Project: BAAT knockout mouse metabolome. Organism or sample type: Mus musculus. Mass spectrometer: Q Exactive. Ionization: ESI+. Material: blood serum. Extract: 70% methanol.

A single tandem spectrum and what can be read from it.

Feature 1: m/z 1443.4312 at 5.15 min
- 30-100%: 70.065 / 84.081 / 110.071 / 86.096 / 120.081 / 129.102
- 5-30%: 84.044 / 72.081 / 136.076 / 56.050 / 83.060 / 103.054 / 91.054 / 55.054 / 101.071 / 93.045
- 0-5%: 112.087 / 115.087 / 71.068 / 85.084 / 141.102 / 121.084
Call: By mass alone: 136.076 C8H10NO+, 129.102 C6H13N2O+, 120.081 C8H10N+, 110.071 C5H8N3+, 103.054 C8H7+, 101.071 C4H9N2O+, 93.045 C5H5N2+, 91.054 C7H7+, 86.096 C5H12N+, 84.081 C5H10N+, 84.044 C4H6NO+, 83.060 C4H7N2+, 72.081 C4H10N+, 70.065 C4H8N+, 56.050 C3H6N+, 55.054 C4H7+.
